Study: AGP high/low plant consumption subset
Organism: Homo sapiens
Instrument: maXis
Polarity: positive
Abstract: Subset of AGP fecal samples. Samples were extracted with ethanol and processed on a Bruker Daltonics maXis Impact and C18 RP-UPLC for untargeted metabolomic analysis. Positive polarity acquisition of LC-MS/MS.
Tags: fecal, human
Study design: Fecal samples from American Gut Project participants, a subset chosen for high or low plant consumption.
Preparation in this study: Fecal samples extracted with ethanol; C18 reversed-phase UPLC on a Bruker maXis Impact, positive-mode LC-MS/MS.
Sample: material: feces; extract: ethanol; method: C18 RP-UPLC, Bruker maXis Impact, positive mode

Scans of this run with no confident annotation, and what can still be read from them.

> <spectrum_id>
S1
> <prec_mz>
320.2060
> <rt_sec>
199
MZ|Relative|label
123.1167|100|C9H15+ (C6H15NO6 lost)
81.0689|83|C6H9+
243.1604|46|
124.1171|23|
183.1375|23|C11H19O2+ (C4H11NO4 lost)
99.0829|19|
79.0537|18|C6H7+
82.0731|17|
241.1844|15|
179.1377|15|
263.1631|13|
159.0013|13|
109.0992|11|
228.2310|11|
261.1537|11|
242.1797|11|
285.8833|11|
179.1290|10|
318.3109|10|
107.0850|10|C8H11+
301.2082|9|
183.0164|9|
177.1713|9|
151.0726|8|
220.1308|8|
245.1575|8|
192.9783|8|
153.0686|7|C12H9+ (C3H21NO6 lost)
-> Ion formula probably C15H30NO6+.

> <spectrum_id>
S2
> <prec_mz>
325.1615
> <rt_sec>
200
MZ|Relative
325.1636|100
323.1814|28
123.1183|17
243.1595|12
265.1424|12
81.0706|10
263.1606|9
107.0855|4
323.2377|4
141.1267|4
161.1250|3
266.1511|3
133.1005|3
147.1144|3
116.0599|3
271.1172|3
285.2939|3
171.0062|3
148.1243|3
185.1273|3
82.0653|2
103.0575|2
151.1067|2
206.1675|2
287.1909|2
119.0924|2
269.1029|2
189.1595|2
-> Small ions: 151.1067 C5H15N2O3+, 133.1005 C10H13+, 107.0855 C8H11+, 82.0653 C5H8N+.

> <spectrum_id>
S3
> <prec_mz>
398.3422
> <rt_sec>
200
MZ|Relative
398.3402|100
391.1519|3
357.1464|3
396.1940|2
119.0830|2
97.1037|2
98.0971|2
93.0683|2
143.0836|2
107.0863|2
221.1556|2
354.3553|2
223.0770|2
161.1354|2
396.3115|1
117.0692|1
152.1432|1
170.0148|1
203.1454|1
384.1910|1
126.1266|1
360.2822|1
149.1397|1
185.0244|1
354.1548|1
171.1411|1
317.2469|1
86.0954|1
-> Ion formula probably C27H44NO+.

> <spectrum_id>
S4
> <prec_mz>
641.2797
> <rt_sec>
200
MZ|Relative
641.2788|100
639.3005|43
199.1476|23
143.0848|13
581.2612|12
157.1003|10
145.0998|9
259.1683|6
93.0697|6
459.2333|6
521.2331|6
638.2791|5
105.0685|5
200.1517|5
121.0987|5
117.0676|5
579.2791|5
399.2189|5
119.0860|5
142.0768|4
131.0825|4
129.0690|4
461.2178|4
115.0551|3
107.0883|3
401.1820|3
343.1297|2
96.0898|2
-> Small ions: 157.1003 C12H13+, 143.0848 C11H11+, 129.0690 C10H9+, 119.0860 C9H11+, 93.0697 C7H9+.

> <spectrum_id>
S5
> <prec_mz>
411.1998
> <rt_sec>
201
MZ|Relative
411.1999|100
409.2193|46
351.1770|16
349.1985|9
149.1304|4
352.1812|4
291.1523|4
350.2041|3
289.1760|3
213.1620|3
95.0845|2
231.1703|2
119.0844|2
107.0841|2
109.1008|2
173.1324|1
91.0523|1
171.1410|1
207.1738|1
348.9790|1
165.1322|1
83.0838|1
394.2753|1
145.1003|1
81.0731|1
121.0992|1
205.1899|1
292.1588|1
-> Likely formula C19H32O8 ([M+Na]+, ion C19H32NaO8+).

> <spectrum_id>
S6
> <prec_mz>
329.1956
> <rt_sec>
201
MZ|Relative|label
149.1318|100|C11H17+ (C6H12O6 lost)
107.0847|61|C8H11+
79.0530|29|C6H7+
81.0697|28|C6H9+
93.0692|23|C7H9+
95.0841|22|
133.1010|19|C10H13+ (C7H16O6 lost)
121.1001|18|C9H13+
150.1371|17|
117.0676|14|
189.1662|13|
227.1622|11|
116.9864|10|
109.1032|9|
207.1241|8|
125.0964|8|C8H13O+
147.1180|7|
159.0444|7|C10H7O2+ (C7H22O4 lost)
188.0773|7|
225.1836|7|C14H25O2+ (C3H4O4 lost)
84.0528|7|
169.1003|7|C13H13+ (C4H16O6 lost)
209.1547|7|
153.1260|6|
96.0895|6|
266.2240|6|
139.0350|6|
181.1592|6|C12H21O+ (C5H8O5 lost)
-> Likely formula C17H28O6 ([M+H]+, ion C17H29O6+).

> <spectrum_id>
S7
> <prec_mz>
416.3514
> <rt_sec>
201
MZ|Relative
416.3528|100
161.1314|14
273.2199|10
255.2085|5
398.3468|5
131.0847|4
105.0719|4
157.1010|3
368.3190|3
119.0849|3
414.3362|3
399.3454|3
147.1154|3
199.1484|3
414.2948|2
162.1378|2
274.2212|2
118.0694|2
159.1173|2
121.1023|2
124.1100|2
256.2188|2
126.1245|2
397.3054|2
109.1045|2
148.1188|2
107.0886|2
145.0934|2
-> Composition C27H46NO2+; not identified further.

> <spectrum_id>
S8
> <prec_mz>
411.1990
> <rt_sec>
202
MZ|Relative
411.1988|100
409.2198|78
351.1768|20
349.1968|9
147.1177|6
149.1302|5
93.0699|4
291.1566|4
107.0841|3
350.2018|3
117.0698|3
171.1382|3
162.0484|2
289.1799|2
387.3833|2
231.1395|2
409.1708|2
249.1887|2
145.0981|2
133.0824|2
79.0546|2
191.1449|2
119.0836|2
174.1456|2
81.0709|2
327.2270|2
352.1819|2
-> Composition C19H32NaO8+; not identified further. A better scan would help confirm this.

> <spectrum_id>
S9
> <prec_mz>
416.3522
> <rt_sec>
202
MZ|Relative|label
416.3522|100|C27H46NO2+ precursor
161.1320|19|C12H17+
273.2221|10|
255.2089|9|C19H27+ (C8H19NO2 lost)
398.3409|9|C27H44NO+ (H2O lost)
162.1390|5|C12H18+•
145.1037|4|
119.0846|4|C9H11+
126.1262|3|
125.0952|3|C8H13O+
159.1168|3|C12H15+
414.3354|3|
175.1526|3|
133.0951|3|
157.1033|3|
399.3442|3|
147.1180|3|
81.0696|2|C6H9+
185.1374|2|
117.0708|2|
144.1373|2|C8H18NO+
173.1316|2|C13H17+
213.1638|2|C16H21+
256.2197|2|
313.0983|2|
414.3708|2|
181.1018|2|
412.2015|2|
-> Tentatively Tomatidine, CC1CCC2(NC1)OC1CC3C4CCC5CC(O)CCC5(C)C4CCC3(C)C1C2C (C27H45NO2, [M+H]+). Likely class: Steroids and steroid derivatives.
Ranked candidates for C27H45NO2 [M+H]+: 58% Tomatidine, CC1CCC2(NC1)OC1CC3C4CCC5CC(O)CCC5(C)C4CCC3(C)C1C2C; 4% Teinemine, CC1CCC(C(C)C2C(O)CC3C4CC=C5CC(O)CCC5(C)C4CCC32C)NC1; 4% CC1C2C(CC3C4CCC5CC(O)CCC5(C)C4CCC32C)OC12CCCCN2C; 34% none of these

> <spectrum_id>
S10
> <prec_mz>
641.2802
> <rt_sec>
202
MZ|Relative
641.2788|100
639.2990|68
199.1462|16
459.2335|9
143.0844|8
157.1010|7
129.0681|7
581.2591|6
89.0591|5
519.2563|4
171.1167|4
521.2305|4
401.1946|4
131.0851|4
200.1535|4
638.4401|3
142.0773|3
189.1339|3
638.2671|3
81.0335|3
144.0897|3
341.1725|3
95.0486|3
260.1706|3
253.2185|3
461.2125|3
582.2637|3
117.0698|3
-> Small ions: 171.1167 C13H15+, 157.1010 C12H13+, 143.0844 C11H11+, 131.0851 C10H11+, 89.0591 C4H9O2+.

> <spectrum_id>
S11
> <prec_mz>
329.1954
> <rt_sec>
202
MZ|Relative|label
149.1318|100|C11H17+ (C6H12O6 lost)
107.0849|33|C8H11+
189.1638|32|C14H21+ (C3H8O6 lost)
93.0695|16|C7H9+
121.1001|16|C9H13+
98.9826|13|
95.0843|12|
81.0690|11|C6H9+
150.1345|11|
254.1415|9|
207.1733|7|C14H23O+ (C3H6O5 lost)
109.1006|6|C8H13+
147.1167|6|C11H15+ (C6H14O6 lost)
167.1428|6|C11H19O+ (C6H10O5 lost)
91.0534|6|C7H7+
123.1169|5|C9H15+
79.0531|5|C6H7+
85.0646|5|C5H9O+
209.1548|5|
83.0863|5|C6H11+
108.0866|5|
133.1028|4|
111.0796|4|C7H11O+
190.1680|4|
313.1908|4|
267.1965|3|
119.0853|3|
212.1321|3|
-> Likely formula C17H28O6 ([M+H]+, ion C17H29O6+).

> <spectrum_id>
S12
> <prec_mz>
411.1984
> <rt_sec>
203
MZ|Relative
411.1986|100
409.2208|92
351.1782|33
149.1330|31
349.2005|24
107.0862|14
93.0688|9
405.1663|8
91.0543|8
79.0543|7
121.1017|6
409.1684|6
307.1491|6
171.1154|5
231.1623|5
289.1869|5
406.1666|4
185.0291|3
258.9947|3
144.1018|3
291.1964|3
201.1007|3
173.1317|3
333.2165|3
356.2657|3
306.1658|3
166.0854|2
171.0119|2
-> Composition C19H32NaO8+; not identified further. A better scan would help confirm this.

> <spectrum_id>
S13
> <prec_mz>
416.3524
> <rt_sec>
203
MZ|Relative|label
416.3532|100|C27H46NO2+ precursor
161.1324|22|C12H17+
398.3389|13|C27H44NO+ (H2O lost)
255.2082|11|
273.2218|8|C19H29O+ (C8H17NO lost)
175.1488|5|
93.0692|4|C7H9+
133.1026|4|
256.2168|3|C19H28+•
126.1261|3|
145.0992|3|
159.1155|3|C12H15+
175.1074|3|
162.1354|2|
213.1603|2|
154.0824|2|
379.2545|2|
83.0499|2|
121.1037|2|
147.1142|2|
412.2007|2|
174.0723|2|
274.2226|2|
135.1223|2|
99.0795|2|C6H11O+
147.0799|2|C10H11O+
114.0921|1|
151.1163|1|
-> Tentatively Tomatidine, CC1CCC2(NC1)OC1CC3C4CCC5CC(O)CCC5(C)C4CCC3(C)C1C2C (C27H45NO2, [M+H]+).
Ranked candidates for C27H45NO2 [M+H]+: 58% Tomatidine, CC1CCC2(NC1)OC1CC3C4CCC5CC(O)CCC5(C)C4CCC3(C)C1C2C; 7% Teinemine, CC1CCC(C(C)C2C(O)CC3C4CC=C5CC(O)CCC5(C)C4CCC32C)NC1; 35% none of these

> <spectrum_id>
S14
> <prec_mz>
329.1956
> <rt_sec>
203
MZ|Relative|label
149.1317|100|C11H17+ (C6H12O6 lost)
107.0852|24|C8H11+
93.0693|20|C7H9+
150.1355|13|
79.0543|12|C6H7+
121.1008|12|C9H13+
189.1644|11|
95.0856|7|C7H11+
81.0698|5|C6H9+
91.0531|4|C7H7+
190.1645|3|
167.1427|3|
98.9852|3|
83.0854|3|
147.1173|3|
108.0891|3|
209.1515|2|
123.1147|2|
207.1752|2|
-> Likely formula C17H28O6 ([M+H]+, ion C17H29O6+).

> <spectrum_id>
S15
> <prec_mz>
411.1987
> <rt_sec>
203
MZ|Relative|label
411.1984|100|C19H32NaO8+ precursor
409.2192|47|
351.1766|27|C17H28NaO6+ (C2H4O2 lost)
149.1327|26|C11H17+
107.0837|9|
291.1547|7|C15H24NaO4+ (C4H8O4 lost)
349.2014|7|
352.1823|6|
93.0706|6|C7H9+
289.1738|4|
121.0981|3|
125.0960|3|C8H13O+
95.0473|3|C4H8NaO+
173.1333|3|
105.0677|3|
189.1611|3|
227.1629|3|C13H23O3+ (C6H9NaO5 lost)
131.0844|3|C10H11+
91.0566|3|
83.0847|3|C6H11+
388.1491|2|
150.1371|2|
350.2048|2|
277.0071|2|
119.0840|2|
111.0796|2|C7H11O+
351.2182|2|
127.1073|2|
-> Likely formula C19H32O8 ([M+Na]+, ion C19H32NaO8+).

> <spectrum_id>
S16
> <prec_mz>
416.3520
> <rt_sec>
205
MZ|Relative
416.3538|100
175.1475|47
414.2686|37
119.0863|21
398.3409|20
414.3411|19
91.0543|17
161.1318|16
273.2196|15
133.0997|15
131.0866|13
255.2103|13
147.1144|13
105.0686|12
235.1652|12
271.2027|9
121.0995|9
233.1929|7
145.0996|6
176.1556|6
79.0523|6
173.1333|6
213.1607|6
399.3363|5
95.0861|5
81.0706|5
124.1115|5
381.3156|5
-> Tentatively Tomatidine, CC1CCC2(NC1)OC1CC3C4CCC5CC(O)CCC5(C)C4CCC3(C)C1C2C (C27H45NO2, [M+H]+).

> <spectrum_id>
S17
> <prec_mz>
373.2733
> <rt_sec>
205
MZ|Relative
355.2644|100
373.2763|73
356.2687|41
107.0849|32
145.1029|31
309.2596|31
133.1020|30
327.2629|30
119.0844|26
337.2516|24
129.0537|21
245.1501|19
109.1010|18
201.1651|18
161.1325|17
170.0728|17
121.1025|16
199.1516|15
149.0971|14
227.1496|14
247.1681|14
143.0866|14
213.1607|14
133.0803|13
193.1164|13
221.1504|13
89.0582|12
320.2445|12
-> Neutral losses: 2 H2O to 337.2516. Small ions: 161.1325 C12H17+, 109.1010 C8H13+, 107.0849 C8H11+.

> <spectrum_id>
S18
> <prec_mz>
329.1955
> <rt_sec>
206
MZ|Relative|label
149.1325|100|C11H17+ (C6H12O6 lost)
107.0844|37|C8H11+
150.1354|22|
93.0692|17|C7H9+
79.0527|16|
95.0863|8|
81.0687|8|C6H9+
85.0659|7|
94.0741|7|
121.1002|5|C9H13+
207.1734|5|C14H23O+ (C3H6O5 lost)
108.0883|5|
91.0527|4|
167.1381|3|
327.2694|3|
95.0516|3|
98.9852|3|
151.1091|3|
92.0613|3|
168.1456|3|
105.0694|2|
145.0959|2|
267.2144|2|
247.0472|2|
189.1591|2|
167.1026|2|
170.0945|2|
-> Likely formula C17H28O6 ([M+H]+, ion C17H29O6+). A better scan would help confirm this.

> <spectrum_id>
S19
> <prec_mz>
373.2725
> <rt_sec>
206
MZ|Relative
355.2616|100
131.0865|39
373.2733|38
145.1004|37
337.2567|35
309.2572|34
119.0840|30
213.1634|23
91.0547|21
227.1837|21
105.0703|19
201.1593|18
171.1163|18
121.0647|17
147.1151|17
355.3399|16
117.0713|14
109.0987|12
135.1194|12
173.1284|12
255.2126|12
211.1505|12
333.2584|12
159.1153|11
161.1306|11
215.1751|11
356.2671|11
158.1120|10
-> Composition C24H37O3+; not identified further.
